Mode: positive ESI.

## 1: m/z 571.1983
571.199; 100 = C26H35O14+ (precursor)
441.089; 8
423.073; 4
357.120; 5 = C16H21O9+
323.145; 18
323.115; 5
283.154; 5 = C15H23O5+
273.042; 5
271.119; 5 = C13H19O6+
182.055; 6
181.049; 91 = C9H9O4+
167.070; 18 = C9H11O3+
151.039; 33 = C8H7O3+
123.045; 5 = C7H7O2+
Identity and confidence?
Best ion formula, uncertain: C26H35O14+. (p = 0.54). It comes off at 2.1 min.

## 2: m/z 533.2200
533.223; 22 = C22H38NaO13+ (precursor)
315.122; 14
297.111; 13
285.112; 8 = C17H17O4+
273.112; 6
271.096; 40
265.084; 6
217.086; 9 = C13H13O3+
179.070; 8 = C10H11O3+
167.070; 29 = C9H11O3+
161.059; 16 = C10H9O2+
149.060; 11 = C9H9O2+
147.044; 8 = C9H7O2+
137.060; 100 = C8H9O2+
What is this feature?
C22H38NaO13+; most likely C22H38O13 as [M+Na]+. No structure assigned. This ion alone may not settle the call. (p = 0.85). It comes off at 2.1 min.

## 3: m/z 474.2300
474.233; 11 = C22H36NO10+ (precursor)
459.280; 10
447.355; 5
261.115; 5
260.112; 28 = C11H18NO6+
216.123; 9 = C10H18NO4+
203.055; 6 = C8H11O6+
177.112; 15 = C8H17O4+
133.086; 60
123.117; 12 = C9H15+
102.092; 4
99.045; 4 = C5H7O2+
89.060; 100 = C4H9O2+
87.044; 9 = C4H7O2+
What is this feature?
Best ion formula, uncertain: C22H36NO10+. (p = 0.51). It comes off at 2.2 min.

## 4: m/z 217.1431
217.143; 91 = C11H21O4+ (precursor)
194.943; 19
173.012; 14
159.080; 24
125.096; 58
107.085; 36 = C8H11+
97.101; 100 = C7H13+
83.085; 33 = C6H11+
81.070; 21 = C6H9+
79.054; 33 = C6H7+
69.070; 15 = C5H9+
67.054; 15 = C5H7+
57.034; 24 = C3H5O+
55.055; 56 = C4H7+
What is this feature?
Tentatively the lipid MG 8:0;O (C11H22O5, [M+H-H2O]+). (p = 0.75). It comes off at 2.2 min.

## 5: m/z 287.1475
253.148; 9
235.132; 11
217.122; 10
213.112; 31 = C11H17O4+ (C3H6O2 lost)
211.096; 9 = C11H15O4+ (C3H8O2 lost)
195.102; 43 = C11H15O3+ (C3H8O3 lost)
168.076; 12
167.070; 100 = C9H11O3+
163.075; 51
135.080; 18
125.060; 8 = C7H9O2+
107.049; 32 = C7H7O+
99.044; 9 = C5H7O2+
74.060; 14
Which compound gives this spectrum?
C14H23O6+; most likely C14H22O6 as [M+H]+. No structure assigned. (p = 0.83). It comes off at 2.2 min.
Possible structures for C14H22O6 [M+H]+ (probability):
  COc1cc(CCCO)cc(OC)c1OC(CO)CO: 13%
  not listed: 87%

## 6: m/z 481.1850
316.124; 4
315.122; 15 = C18H19O5+
298.115; 5
297.111; 20 = C18H17O4+
285.111; 8 = C17H17O4+
271.095; 3
266.089; 3
265.085; 14 = C17H13O3+
253.089; 2
237.094; 2
167.070; 3
161.060; 3
138.063; 10
137.060; 100 = C8H9O2+
What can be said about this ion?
Best ion formula, uncertain: C27H29O8+. (p = 0.86). It comes off at 2.1 min.

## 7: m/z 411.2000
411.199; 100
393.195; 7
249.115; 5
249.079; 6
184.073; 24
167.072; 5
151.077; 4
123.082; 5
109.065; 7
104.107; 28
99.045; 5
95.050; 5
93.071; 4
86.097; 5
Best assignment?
Fragments with one fitting formula: 104.107 C5H14NO+, 99.045 C5H7O2+, 95.050 C6H7O+, 93.071 C7H9+, 86.097 C5H12N+. It comes off at 2.2 min.

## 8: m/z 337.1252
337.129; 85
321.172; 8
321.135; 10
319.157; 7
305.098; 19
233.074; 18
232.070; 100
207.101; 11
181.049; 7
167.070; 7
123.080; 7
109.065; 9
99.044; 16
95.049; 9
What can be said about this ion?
Neutral losses: CH4O to 305.098. It comes off at 2.2 min.

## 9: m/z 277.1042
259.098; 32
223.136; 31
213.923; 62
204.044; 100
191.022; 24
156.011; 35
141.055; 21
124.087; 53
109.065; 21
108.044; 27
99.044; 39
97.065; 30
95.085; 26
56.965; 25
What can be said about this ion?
Likely metal adduct ion. (p = 0.50). It comes off at 2.2 min.

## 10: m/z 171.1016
171.101; 15 = C9H15O3+ (precursor)
153.091; 28
148.977; 56
144.110; 12
143.107; 100 = C8H15O2+ (CO lost)
130.966; 26
128.951; 12
125.961; 13
125.096; 56
107.085; 41 = C8H11+ (CH2O2 + H2O lost)
97.101; 14 = C7H13+ (C2H2O3 lost)
89.071; 20
72.045; 14
71.049; 32 = C4H7O+
Which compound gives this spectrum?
C9H15O3+; most likely C9H14O3 as [M+H]+. No structure assigned. (p = 0.88). It comes off at 2.2 min.

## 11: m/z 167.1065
167.106; 42 = C10H15O2+ (precursor)
150.099; 7
149.096; 54
141.055; 7
121.101; 23
120.981; 12
109.065; 28 = C7H9O+ (C3H6O lost)
108.089; 7
107.085; 67 = C8H11+ (C2H4O2 lost)
102.970; 26
93.070; 11 = C7H9+ (C3H6O2 lost)
84.960; 100
81.070; 11 = C6H9+ (C4H6O2 lost)
79.054; 7 = C6H7+ (C4H8O2 lost)
Best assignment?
Composition C10H15O2+; not identified further. (p = 1.00). It comes off at 2.2 min.

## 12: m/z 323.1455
323.145; 100 = C15H24NaO6+ (precursor)
307.156; 4
305.134; 7 = C15H22NaO5+ (H2O lost)
181.049; 7 = C9H9O4+
165.091; 4 = C10H13O2+
153.091; 9
135.080; 4
125.096; 3
125.060; 4 = C7H9O2+
123.080; 4
109.065; 4 = C7H9O+
99.044; 8 = C5H7O2+
95.049; 4 = C6H7O+
93.070; 3 = C7H9+
Annotation?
C15H24NaO6+; most likely C15H24O6 as [M+Na]+. No structure assigned. (p = 0.83). It comes off at 2.2 min.

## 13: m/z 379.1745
379.179; 39 = C20H27O7+ (precursor)
207.102; 15 = C12H15O3+
194.089; 12
193.086; 82 = C11H13O3+
190.094; 8
189.091; 55 = C12H13O2+
181.086; 13 = C10H13O3+
167.070; 30 = C9H11O3+
164.079; 14
163.075; 100 = C10H11O2+
161.096; 12 = C11H13O+
161.060; 12 = C10H9O2+
137.060; 10 = C8H9O2+
99.044; 7 = C5H7O2+
Identity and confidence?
Best ion formula, uncertain: C20H27O7+. This ion alone may not settle the call. (p = 0.76). It comes off at 2.2 min.

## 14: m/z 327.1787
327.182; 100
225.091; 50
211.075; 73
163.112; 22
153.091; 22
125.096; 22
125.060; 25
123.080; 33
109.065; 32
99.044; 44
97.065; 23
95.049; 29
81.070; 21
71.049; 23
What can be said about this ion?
Formula candidates: C17H27O6+ 0.59. Assuming C17H27O6+: fragments: 225.091 C15H13O2+, 211.075 C14H11O2+, 163.112 C11H15O+, 125.060 C7H9O2+, 109.065 C7H9O+, 99.044 C5H7O2+, 97.065 C6H9O+, 95.049 C6H7O+, 81.070 C6H9+, 71.049 C4H7O+. It comes off at 2.2 min.

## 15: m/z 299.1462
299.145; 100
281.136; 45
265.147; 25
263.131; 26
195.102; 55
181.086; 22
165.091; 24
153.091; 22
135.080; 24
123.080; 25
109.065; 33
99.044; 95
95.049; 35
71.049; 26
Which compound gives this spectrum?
Formula candidates: C15H23O6+ 0.76; C13H24NaO6+ 0.08. Top candidate: [M+H]+ of C15H22O6. Assuming C15H23O6+: fragments: 281.136 C15H21O5+, 195.102 C11H15O3+, 181.086 C10H13O3+, 165.091 C10H13O2+, 109.065 C7H9O+, 99.044 C5H7O2+, 95.049 C6H7O+, 71.049 C4H7O+. Neutral losses: H2O to 281.136. It comes off at 2.2 min.

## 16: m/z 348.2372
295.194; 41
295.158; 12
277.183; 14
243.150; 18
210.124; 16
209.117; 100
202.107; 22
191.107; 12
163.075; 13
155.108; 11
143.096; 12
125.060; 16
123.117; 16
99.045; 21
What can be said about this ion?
Fragments with one fitting formula: 123.117 C9H15+, 99.045 C5H7O2+. It comes off at 2.2 min.

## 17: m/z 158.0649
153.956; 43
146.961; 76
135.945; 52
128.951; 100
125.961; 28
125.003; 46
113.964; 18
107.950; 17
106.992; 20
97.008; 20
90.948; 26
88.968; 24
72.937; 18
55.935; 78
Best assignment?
No annotation. It comes off at 2.2 min.

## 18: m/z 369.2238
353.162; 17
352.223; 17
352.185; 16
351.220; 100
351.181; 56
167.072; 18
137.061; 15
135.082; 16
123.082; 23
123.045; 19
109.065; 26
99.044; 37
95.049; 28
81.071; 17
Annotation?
Fragments with one fitting formula: 123.045 C7H7O2+, 81.071 C6H9+. It comes off at 2.1 min.

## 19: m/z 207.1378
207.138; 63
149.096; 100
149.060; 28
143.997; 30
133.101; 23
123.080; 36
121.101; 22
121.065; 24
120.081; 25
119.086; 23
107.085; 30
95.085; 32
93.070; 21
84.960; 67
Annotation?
Fragments with one fitting formula: 119.086 C9H11+, 107.085 C8H11+, 95.085 C7H11+, 93.070 C7H9+. It comes off at 2.1 min.

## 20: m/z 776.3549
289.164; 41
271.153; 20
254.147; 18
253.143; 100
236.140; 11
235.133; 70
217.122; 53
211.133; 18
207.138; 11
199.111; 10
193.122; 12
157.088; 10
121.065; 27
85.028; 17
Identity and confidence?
Fragments with one fitting formula: 85.028 C4H5O2+. It comes off at 2.2 min.

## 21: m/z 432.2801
415.254; 14 = C18H39O10+ (NH3 lost)
303.085; 9
177.112; 17 = C8H17O4+
150.076; 7 = C5H12NO4+
145.049; 23 = C6H9O4+
133.086; 65
133.050; 44 = C5H9O4+
127.039; 12 = C6H7O3+
115.039; 56 = C5H7O3+
97.028; 32 = C5H5O2+
89.060; 100 = C4H9O2+
87.044; 25 = C4H7O2+
85.028; 32 = C4H5O2+
69.034; 18 = C4H5O+
Best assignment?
[M+NH4]+ of C18H38O10; best candidate, uncertain: Nonaethylene glycol, OCCOCCOCCOCCOCCOCCOCCOCCOCCO. Class: Organooxygen compounds. (p = 0.68). It comes off at 2.1 min.
Possible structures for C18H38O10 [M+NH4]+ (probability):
  Nonaethylene glycol, OCCOCCOCCOCCOCCOCCOCCOCCOCCO: 68%
  not listed: 32%

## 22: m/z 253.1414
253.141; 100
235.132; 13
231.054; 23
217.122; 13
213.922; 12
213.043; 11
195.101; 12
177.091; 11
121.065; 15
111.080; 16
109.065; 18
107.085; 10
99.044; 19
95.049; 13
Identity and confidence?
Neutral losses: H2O to 235.132. Fragments with one fitting formula: 107.085 C8H11+. It comes off at 2.1 min.

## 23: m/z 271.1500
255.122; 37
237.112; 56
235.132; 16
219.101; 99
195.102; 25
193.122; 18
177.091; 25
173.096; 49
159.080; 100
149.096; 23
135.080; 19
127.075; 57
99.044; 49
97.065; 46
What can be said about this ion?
Unknown. It comes off at 2.2 min.

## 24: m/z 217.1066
217.107; 70 = C10H17O5+ (precursor)
199.096; 11 = C10H15O4+ (H2O lost)
187.075; 5
174.084; 11
173.081; 99 = C8H13O4+ (C2H4O lost)
159.080; 6
156.073; 10
155.070; 100 = C8H11O3+ (C2H6O2 lost)
129.055; 24 = C6H9O3+ (C4H8O2 lost)
111.044; 64 = C6H7O2+
101.060; 16 = C5H9O2+
89.060; 16 = C4H9O2+
83.049; 16 = C5H7O+
55.055; 9 = C4H7+
What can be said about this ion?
[M+H]+ of C10H16O5; best candidate, uncertain: Lactone G (AA-DEG), O=C1CCCCC(=O)OCCOCCO1. (p = 0.62). It comes off at 2.2 min.
Possible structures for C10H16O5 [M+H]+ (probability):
  Lactone G (AA-DEG), O=C1CCCCC(=O)OCCOCCO1: 62%
  not listed: 38%

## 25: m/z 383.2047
383.205; 100 = C18H32NaO7+ (precursor)
367.215; 6
365.196; 7 = C18H30NaO6+ (H2O lost)
325.161; 3 = C15H26NaO6+ (C3H6O lost)
211.094; 4 = C9H16NaO4+
167.069; 3 = C9H11O3+
165.093; 3
123.082; 3
123.044; 3 = C7H7O2+
111.080; 2 = C7H11O+
109.065; 4 = C7H9O+
107.085; 3 = C8H11+
99.044; 6 = C5H7O2+
95.049; 4 = C6H7O+
What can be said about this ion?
Best ion formula, uncertain: C18H32NaO7+. (p = 0.57). It comes off at 2.2 min.

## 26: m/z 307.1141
293.136; 100
249.145; 51
247.026; 57
165.090; 50
149.096; 39
125.098; 52
125.060; 42 = C7H9O2+
123.080; 79
109.066; 56 = C7H9O+
107.085; 50 = C8H11+
99.044; 71 = C5H7O2+
95.085; 41 = C7H11+
95.050; 42 = C6H7O+
71.049; 40 = C4H7O+
What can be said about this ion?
C14H20NaO6+; most likely C14H20O6 as [M+Na]+. No structure assigned. This ion alone may not settle the call. (p = 0.90). It comes off at 2.1 min.

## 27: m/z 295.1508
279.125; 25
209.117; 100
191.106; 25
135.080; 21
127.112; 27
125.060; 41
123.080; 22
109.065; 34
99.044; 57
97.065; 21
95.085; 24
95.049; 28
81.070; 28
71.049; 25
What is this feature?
Fragments with one fitting formula: 95.085 C7H11+, 81.070 C6H9+. It comes off at 2.2 min.

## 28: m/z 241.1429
223.132; 32 = C13H19O3+ (H2O lost)
207.138; 26
205.122; 21 = C13H17O2+ (2 H2O lost)
163.111; 27 = C11H15O+ (C2H6O3 lost)
149.096; 24
141.091; 22 = C8H13O2+
135.080; 20
123.080; 42
109.065; 23 = C7H9O+
107.085; 22 = C8H11+
99.044; 100 = C5H7O2+
97.065; 23 = C6H9O+
95.049; 30 = C6H7O+
71.049; 28 = C4H7O+
Which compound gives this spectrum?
C13H21O4+; most likely C13H20O4 as [M+H]+. No structure assigned. (p = 0.82). It comes off at 2.2 min.

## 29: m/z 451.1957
347.154; 63
226.083; 47
225.075; 24 = C11H13O5+
208.073; 77
181.088; 52
181.049; 100 = C9H9O4+
180.078; 30
175.075; 73 = C11H11O2+
167.070; 79 = C9H11O3+
165.055; 30 = C9H9O3+
155.070; 41 = C8H11O3+
147.044; 28 = C9H7O2+
137.060; 75 = C8H9O2+
123.044; 24 = C7H7O2+
What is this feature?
Best ion formula, uncertain: C23H31O9+. (p = 0.79). It comes off at 2.2 min.

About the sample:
Sample origin: Homo sapiens
Acquired on: Q Exactive
Preparation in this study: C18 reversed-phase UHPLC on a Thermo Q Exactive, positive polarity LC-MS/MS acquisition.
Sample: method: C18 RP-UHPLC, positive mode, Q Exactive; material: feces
Study: ONR HumanStudy
